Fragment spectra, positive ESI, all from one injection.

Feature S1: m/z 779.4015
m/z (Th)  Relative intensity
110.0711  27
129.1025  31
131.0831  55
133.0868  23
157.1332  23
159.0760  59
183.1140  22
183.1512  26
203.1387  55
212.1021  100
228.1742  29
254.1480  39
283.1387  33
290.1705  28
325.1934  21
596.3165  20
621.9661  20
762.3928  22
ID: Fragments with one fitting formula: 159.0760 C6H11N2O3+, 129.1025 C6H13N2O+, 110.0711 C5H8N3+. Possible markers: 110.0711 (histidine immonium). Retention time: 179 s.

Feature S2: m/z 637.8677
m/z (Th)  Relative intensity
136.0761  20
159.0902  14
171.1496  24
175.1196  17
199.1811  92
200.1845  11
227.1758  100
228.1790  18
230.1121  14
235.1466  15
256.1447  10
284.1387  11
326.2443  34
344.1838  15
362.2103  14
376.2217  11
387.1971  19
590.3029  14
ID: Fragments with one fitting formula: 171.1496 C9H19N2O+, 136.0761 C8H10NO+. Possible markers: 136.0761 (tyrosine immonium). Retention time: 173 s.

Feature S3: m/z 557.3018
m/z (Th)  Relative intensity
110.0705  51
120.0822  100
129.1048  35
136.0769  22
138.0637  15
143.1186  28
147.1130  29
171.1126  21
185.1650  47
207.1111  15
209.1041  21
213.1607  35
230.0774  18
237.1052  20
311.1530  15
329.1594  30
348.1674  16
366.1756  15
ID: Fragments with one fitting formula: 147.1130 C6H15N2O2+, 110.0705 C5H8N3+. Possible markers: 110.0705 (histidine immonium). Retention time: 170 s.

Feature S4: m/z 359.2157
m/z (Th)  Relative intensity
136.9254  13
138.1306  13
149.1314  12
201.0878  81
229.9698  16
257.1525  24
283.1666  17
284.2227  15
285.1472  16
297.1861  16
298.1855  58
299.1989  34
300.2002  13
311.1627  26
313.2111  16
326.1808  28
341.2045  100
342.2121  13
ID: Losses from the precursor: H2O to 341.2045, CH2O2 to 313.2111. Retention time: 529 s.

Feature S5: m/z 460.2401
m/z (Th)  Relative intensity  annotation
102.0540  33  C4H8NO2+
120.0799  33  C8H10N+
129.1005  93
130.0848  26
131.0793  25
136.0742  46  C6H8N4+•
147.1110  20
155.0794  40  C5H9N5O+•
173.0898  85
186.1213  85
188.0728  21
201.0844  36
233.0907  20  C10H11N5O2+•
260.1929  56
283.1726  100
317.2098  22  C18H27N3O2+•
338.1773  24
414.2629  61
ID: Ion formula probably C19H34N5O8+. The call may need more than this one scan. Estimated probability 0.59. Retention time: 153 s.

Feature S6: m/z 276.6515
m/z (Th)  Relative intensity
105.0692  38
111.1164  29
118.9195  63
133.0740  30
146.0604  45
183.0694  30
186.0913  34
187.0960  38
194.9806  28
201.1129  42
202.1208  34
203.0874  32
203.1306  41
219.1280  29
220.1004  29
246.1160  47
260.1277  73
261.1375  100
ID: Unknown. Retention time: 345 s.

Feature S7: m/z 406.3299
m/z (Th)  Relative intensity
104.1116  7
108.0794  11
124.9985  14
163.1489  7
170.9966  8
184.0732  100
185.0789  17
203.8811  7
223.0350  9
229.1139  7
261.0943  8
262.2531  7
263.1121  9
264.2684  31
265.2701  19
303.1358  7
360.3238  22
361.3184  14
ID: Losses from the precursor: CH2O2 to 360.3238. Retention time: 567 s.

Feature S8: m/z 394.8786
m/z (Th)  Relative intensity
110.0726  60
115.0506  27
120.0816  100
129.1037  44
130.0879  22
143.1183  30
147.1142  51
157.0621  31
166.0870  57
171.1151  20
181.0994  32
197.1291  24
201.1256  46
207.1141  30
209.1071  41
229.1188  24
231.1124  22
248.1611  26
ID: Fragments with one fitting formula: 143.1183 C7H15N2O+. Retention time: 152 s.

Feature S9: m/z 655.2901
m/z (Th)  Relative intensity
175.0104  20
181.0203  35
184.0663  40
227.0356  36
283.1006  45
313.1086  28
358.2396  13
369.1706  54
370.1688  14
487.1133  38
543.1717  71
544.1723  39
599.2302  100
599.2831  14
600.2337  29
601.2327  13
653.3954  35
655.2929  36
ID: Losses from the precursor: C4H8 to 599.2302. Retention time: 437 s.

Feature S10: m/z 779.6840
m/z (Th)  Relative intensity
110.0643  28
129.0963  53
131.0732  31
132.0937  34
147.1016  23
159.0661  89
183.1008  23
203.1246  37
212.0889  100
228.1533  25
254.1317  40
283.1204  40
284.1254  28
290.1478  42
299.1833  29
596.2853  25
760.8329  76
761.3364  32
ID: Fragments with one fitting formula: 147.1016 C7H15O3+. Retention time: 179 s.

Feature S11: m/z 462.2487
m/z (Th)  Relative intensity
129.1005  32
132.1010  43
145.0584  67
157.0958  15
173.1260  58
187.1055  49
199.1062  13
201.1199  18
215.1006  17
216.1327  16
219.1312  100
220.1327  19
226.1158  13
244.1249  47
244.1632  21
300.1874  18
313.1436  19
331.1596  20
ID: Not annotated. Retention time: 150 s.

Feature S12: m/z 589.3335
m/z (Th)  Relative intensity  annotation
130.0627  42
159.0927  52
159.1153  21
170.0588  25  C9H6N4+•
174.0918  25  C11H12NO+
185.1083  27
201.1233  19  C9H17N2O3+
203.1373  30
227.1753  19  C12H23N2O2+
229.0970  19  C13H13N2O2+
244.1595  23
256.1062  66
257.0909  23  C14H13N2O3+
274.1176  71  C14H16N3O3+
319.1199  23
369.1894  100
387.2005  22
500.2824  28
ID: Ion formula probably C29H45N6O7+. Estimated probability 0.54. Retention time: 178 s.

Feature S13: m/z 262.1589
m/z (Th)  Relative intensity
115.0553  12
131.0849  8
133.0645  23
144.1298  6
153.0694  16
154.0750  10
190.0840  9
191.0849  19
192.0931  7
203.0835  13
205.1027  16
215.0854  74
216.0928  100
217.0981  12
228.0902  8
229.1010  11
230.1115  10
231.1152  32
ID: Fragments with one fitting formula: 131.0849 C10H11+. Retention time: 200 s.

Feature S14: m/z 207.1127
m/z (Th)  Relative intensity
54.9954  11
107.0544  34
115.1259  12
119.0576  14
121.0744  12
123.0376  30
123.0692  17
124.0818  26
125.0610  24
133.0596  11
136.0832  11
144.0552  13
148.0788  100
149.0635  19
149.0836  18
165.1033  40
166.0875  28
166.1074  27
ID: Ion formula probably C11H15N2O2+. Much of the strong signal is not assigned to this ion. Retention time: 974 s.

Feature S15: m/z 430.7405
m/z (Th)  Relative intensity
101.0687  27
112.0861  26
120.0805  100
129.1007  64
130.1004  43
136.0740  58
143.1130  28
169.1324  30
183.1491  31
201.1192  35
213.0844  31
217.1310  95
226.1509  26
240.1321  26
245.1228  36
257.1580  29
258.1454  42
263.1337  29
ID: Fragments with one fitting formula: 120.0805 C8H10N+, 112.0861 C5H10N3+. Possible markers: 120.0805 (phenylalanine immonium). Retention time: 159 s.

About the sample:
Source: Homo sapiens
MS platform: maXis
Study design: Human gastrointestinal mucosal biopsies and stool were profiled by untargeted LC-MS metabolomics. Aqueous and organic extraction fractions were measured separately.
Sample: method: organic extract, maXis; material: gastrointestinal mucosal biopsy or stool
Data set: Human dataset
Repository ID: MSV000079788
